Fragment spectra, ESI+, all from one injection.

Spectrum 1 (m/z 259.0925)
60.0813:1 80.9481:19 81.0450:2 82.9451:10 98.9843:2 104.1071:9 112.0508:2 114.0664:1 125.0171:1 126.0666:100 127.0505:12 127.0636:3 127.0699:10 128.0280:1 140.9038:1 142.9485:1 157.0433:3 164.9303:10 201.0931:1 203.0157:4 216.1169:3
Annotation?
Tentative composition C10H15N2O6+. A better scan would help confirm this. It comes off at 0.7 min.

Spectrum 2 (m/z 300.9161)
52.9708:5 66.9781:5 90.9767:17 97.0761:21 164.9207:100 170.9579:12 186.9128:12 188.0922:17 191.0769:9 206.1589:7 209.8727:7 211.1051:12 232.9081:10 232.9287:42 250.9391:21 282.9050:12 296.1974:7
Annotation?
Reads as inorganic or metal-containing ion. It comes off at 0.6 min.

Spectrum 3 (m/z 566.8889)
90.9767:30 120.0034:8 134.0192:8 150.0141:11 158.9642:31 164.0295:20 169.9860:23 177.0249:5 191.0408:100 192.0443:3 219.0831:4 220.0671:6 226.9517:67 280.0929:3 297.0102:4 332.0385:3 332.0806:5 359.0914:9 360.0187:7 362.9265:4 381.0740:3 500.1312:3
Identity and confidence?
Reads as inorganic or metal-containing ion. A better scan would help confirm this. It comes off at 0.6 min.

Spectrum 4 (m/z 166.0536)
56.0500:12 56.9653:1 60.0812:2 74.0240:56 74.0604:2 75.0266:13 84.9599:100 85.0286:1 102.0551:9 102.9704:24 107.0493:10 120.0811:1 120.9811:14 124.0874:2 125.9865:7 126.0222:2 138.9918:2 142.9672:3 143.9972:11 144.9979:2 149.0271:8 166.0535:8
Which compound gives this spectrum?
Fragment formulas: 149.0271 C5H9O3S+, 102.0551 C4H8NO2+, 74.0240 C2H4NO2+, 56.0500 C3H6N+. Likely Methionine sulfoxide, C[S+]([O-])CCC(N)C(=O)O (C5H11NO3S, [M+H]+). Much of the strong signal is not assigned to this ion. It comes off at 0.7 min.

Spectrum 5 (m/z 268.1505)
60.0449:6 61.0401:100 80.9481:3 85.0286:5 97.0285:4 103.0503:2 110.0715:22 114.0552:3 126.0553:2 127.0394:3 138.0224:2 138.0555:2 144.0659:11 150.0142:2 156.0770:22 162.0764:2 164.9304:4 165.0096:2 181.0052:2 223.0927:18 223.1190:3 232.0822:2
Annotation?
Tentative formulas, best first: C9H22N3O6+ (82% of fragment height). Losses from the precursor: C2H7N to 223.0927. By mass alone: 144.0659 C6H10NO3+, 60.0449 C2H6NO+. It comes off at 0.7 min.

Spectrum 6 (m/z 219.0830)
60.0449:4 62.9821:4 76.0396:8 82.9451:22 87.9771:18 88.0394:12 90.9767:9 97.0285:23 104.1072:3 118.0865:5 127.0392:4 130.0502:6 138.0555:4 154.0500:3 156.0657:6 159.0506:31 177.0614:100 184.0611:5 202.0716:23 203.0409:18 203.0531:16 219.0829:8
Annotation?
No annotation. It comes off at 0.6 min.

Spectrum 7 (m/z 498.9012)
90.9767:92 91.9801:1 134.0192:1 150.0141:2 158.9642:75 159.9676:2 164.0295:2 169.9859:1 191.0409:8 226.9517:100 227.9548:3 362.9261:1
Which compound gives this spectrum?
Reads as salt cluster ion (C7H3O10F6Na6+). It comes off at 0.6 min.

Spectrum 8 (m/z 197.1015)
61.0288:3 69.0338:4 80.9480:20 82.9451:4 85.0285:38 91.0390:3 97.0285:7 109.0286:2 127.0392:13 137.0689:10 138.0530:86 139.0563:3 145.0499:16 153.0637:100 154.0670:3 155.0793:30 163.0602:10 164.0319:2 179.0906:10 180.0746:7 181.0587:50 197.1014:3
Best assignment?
Losses from the precursor: H2O to 179.0906. It comes off at 0.6 min.

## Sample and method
Sample origin: Rattus norvegicus
Instrument: Q Exactive
This injection: time: baseline; sex: male
Dataset: Nicotine Feeding Response Metabolomics
Keywords: nicotine, untargetted metabolomics
